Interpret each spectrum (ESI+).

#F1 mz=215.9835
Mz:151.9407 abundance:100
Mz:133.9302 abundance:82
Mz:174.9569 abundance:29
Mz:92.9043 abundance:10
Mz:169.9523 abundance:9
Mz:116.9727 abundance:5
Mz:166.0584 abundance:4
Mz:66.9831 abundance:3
Reads as inorganic or metal-containing ion. Observed at 10.3 min.

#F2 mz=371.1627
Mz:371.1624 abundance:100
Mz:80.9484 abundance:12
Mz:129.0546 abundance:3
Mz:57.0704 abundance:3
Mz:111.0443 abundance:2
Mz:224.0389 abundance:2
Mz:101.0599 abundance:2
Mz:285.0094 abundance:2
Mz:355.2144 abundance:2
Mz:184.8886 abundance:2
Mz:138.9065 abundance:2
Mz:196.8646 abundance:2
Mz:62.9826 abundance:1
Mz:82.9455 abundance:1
Reads as siloxane background ion. This scan alone may not settle the call. Observed at 10.7 min.

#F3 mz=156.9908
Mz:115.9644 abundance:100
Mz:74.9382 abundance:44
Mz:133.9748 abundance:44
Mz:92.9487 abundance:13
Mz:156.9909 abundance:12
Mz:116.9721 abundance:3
Reads as inorganic or metal-containing ion. Observed at 10.3 min.

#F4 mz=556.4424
Mz:89.0603 abundance:100 id:C4H9O2+
Mz:133.0860 abundance:52 id:C6H13O3+
Mz:177.1116 abundance:11
Mz:80.9484 abundance:7
Mz:87.0444 abundance:4 id:C4H7O2+
Mz:303.3167 abundance:4
Mz:74.0971 abundance:4
Mz:371.2304 abundance:3
Mz:283.1763 abundance:2
Mz:422.0899 abundance:2
Mz:138.9374 abundance:2
[M+NH4]+ of C28H58O9; probably Octaethylene glycol monododecyl ether, CCCCCCCCCCCCOCCOCCOCCOCCOCCOCCOCCOCCO or a near isomer. Class: Organooxygen compounds. Observed at 10.4 min.
Chance of each structure for C28H58O9 [M+NH4]+: 0.71 Octaethylene glycol monododecyl ether, CCCCCCCCCCCCOCCOCCOCCOCCOCCOCCOCCOCCO; 0.29 something else

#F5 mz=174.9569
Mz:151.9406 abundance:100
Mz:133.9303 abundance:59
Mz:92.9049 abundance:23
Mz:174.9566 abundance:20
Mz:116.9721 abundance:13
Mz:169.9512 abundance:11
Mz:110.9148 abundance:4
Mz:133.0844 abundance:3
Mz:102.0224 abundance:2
Reads as inorganic or metal-containing ion. Observed at 10.4 min.

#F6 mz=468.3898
Mz:89.0602 abundance:100
Mz:133.0861 abundance:49
Mz:283.1752 abundance:13 id:C12H27O7+ (loss of C12H27N)
Mz:177.1121 abundance:11
Mz:216.8965 abundance:4
Mz:74.0971 abundance:3
Mz:80.9485 abundance:3
Mz:195.1236 abundance:2
Ion C24H54NO7+, likely [M+NH4]+ of C24H50O7; structure open. Observed at 10.4 min.
Chance of each structure for C24H50O7 [M+NH4]+: 0.15 Hexaethylene glycol monododecyl ether, CCCCCCCCCCCCOCCOCCOCCOCCOCCOCCO; 0.05 CCCCCCCCCCC(C)OCCOCCOCCOCCOCCOCCO (in silico); 0.04 CCCCCCCC(CCCC)OCCOCCOCCOCCOCCOCCO; 0.76 something else

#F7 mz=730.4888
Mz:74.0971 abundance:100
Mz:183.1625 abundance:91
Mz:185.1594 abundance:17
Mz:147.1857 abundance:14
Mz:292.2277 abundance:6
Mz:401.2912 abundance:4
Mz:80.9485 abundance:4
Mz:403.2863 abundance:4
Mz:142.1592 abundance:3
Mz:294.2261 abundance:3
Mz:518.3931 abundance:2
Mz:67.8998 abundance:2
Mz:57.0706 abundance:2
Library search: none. Ranked ion formulas (unconfirmed): C42H68NO9+ (70% of fragment height). If right, neutral C42H67NO9, [M+H]+. Under C42H68NO9+: assigned ions: 292.2277 C18H30NO2+, 74.0971 C4H12N+. Observed at 10.7 min.

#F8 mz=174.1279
Mz:174.1279 abundance:100 id:C12H16N+ precursor
Mz:132.0809 abundance:22 id:C9H10N+ (loss of C3H6)
Mz:151.9406 abundance:17
Mz:133.9301 abundance:10
Mz:118.0651 abundance:7 id:C8H8N+ (loss of C4H8)
Mz:159.1045 abundance:6 id:C11H13N+•
Mz:145.0886 abundance:4 id:C10H11N+•
Mz:92.9038 abundance:4
Mz:144.0811 abundance:3 id:C10H10N+ (loss of C2H6)
Mz:116.9722 abundance:3
Mz:169.0354 abundance:2
Mz:91.9039 abundance:2
Mz:102.0920 abundance:2
Mz:150.9417 abundance:2
Mz:158.0964 abundance:2 id:C11H12N+ (loss of CH4)
Mz:169.9502 abundance:2
Mz:73.0290 abundance:2
Mz:132.9308 abundance:2
Mz:131.0731 abundance:1
Mz:106.0658 abundance:1 id:C7H8N+ (loss of C5H8)
Mz:146.0970 abundance:1 id:C10H12N+ (loss of C2H4)
Likely 2,2,4-Trimethyl-1,2-dihydroquinoline, CC1=CC(C)(C)Nc2ccccc21 (C12H15N, [M+H]+). Class: Quinolines and derivatives. Observed at 10.5 min.
Chance of each structure for C12H15N [M+H]+: 0.81 2,2,4-Trimethyl-1,2-dihydroquinoline, CC1=CC(C)(C)Nc2ccccc21; 0.19 something else

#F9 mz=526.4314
Mz:89.0602 abundance:100
Mz:133.0860 abundance:53
Mz:74.0970 abundance:26
Mz:80.9483 abundance:21
Mz:177.1127 abundance:15
Mz:57.0706 abundance:11 id:C4H9+
Mz:327.2006 abundance:9
Mz:71.0862 abundance:7 id:C5H11+
Mz:85.1018 abundance:6 id:C6H13+
Mz:224.0487 abundance:6
Mz:453.3457 abundance:5
Mz:209.9550 abundance:4
Best ion formula, uncertain: C27H60NO8+. Observed at 10.7 min.

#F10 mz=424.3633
Mz:89.0602 abundance:100
Mz:133.0862 abundance:68
Mz:239.1487 abundance:29 id:C10H23O6+ (loss of C12H27N)
Mz:74.0971 abundance:12
Mz:177.1123 abundance:10
Mz:80.9484 abundance:6
Mz:57.0703 abundance:5 id:C4H9+
Mz:151.0958 abundance:5
Mz:184.9334 abundance:4
Mz:195.1213 abundance:3
Mz:87.9342 abundance:3
Mz:349.9630 abundance:3
Mz:250.9889 abundance:3
[M+NH4]+ of C22H46O6; probably Laureth-5, CCCCCCCCCCCCOCCOCCOCCOCCOCCO or a near isomer. Observed at 10.4 min.
Chance of each structure for C22H46O6 [M+NH4]+: 0.48 Laureth-5, CCCCCCCCCCCCOCCOCCOCCOCCOCCO; 0.17 CCCCCCCCCCC(C)OCCOCCOCCOCCOCCO; 0.09 CCCCCCCCCC(CC)OCCOCCOCCOCCOCCO; 0.04 CCCCCCCC(CCCC)OCCOCCOCCOCCOCCO; 0.22 something else

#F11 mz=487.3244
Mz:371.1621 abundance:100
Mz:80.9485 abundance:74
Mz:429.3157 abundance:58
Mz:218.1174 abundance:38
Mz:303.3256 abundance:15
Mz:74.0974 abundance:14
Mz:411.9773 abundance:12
Composition C24H48NaO8+; not identified further. This scan alone may not settle the call. Observed at 10.5 min.

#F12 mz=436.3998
Mz:74.0970 abundance:100
Mz:57.0706 abundance:11 id:C4H9+
Mz:98.9846 abundance:7
Mz:82.9455 abundance:6
Mz:80.9483 abundance:6
Mz:303.3152 abundance:4
Mz:292.0412 abundance:3
Mz:122.9128 abundance:2
Composition C24H54NO5+; not identified further. Class: Organooxygen compounds. This scan alone may not settle the call. Observed at 10.7 min.

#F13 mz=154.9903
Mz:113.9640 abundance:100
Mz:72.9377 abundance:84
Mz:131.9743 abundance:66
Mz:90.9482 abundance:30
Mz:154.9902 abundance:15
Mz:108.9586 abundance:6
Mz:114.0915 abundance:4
Reads as inorganic or metal-containing ion. Observed at 10.6 min.

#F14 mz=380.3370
Mz:89.0602 abundance:100
Mz:195.1228 abundance:44 id:C8H19O5+ (loss of C12H27N)
Mz:133.0858 abundance:39
Mz:80.9485 abundance:26
Mz:74.0969 abundance:10
Mz:151.0966 abundance:10 id:C6H15O4+
Mz:224.0211 abundance:8
Mz:107.0707 abundance:7 id:C4H11O3+
Mz:315.6921 abundance:6
Mz:113.9607 abundance:5
Mz:72.8880 abundance:4
Tentatively 3,6,9,12-Tetraoxatetracosan-1-ol, CCCCCCCCCCCCOCCOCCOCCOCCO or a related isomer (C20H42O5, [M+NH4]+). Class: Organooxygen compounds. Observed at 10.4 min.
Chance of each structure for C20H42O5 [M+NH4]+: 0.51 3,6,9,12-Tetraoxatetracosan-1-ol, CCCCCCCCCCCCOCCOCCOCCOCCO; 0.18 2-[2-[2-(2-dodecan-2-yloxyethoxy)ethoxy]ethoxy]ethanol, CCCCCCCCCCC(C)OCCOCCOCCOCCO; 0.04 2-[2-[2-(2-dodecan-3-yloxyethoxy)ethoxy]ethoxy]ethanol, CCCCCCCCCC(CC)OCCOCCOCCOCCO; 0.27 something else

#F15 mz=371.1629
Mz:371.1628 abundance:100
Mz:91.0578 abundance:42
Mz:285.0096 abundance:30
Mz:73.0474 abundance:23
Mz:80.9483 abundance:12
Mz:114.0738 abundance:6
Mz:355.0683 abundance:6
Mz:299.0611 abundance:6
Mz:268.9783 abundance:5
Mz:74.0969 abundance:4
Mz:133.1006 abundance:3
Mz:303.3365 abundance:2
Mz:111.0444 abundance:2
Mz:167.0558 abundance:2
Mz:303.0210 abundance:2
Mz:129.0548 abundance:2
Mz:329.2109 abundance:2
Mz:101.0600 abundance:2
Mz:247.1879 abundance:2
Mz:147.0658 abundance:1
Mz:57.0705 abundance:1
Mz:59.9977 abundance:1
Reads as siloxane background ion. Observed at 10.6 min.

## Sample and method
MS platform: Q Exactive HF
Preparation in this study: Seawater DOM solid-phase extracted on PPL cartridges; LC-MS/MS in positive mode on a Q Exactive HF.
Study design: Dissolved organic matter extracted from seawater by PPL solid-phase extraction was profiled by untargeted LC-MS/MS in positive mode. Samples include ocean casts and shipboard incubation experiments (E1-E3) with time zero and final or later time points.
Run details: method: LC-MS/MS positive mode, Q Exactive HF; run type: pooled QC
Dataset: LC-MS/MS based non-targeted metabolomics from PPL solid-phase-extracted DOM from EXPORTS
Tags: DOM, LC-MS/MS
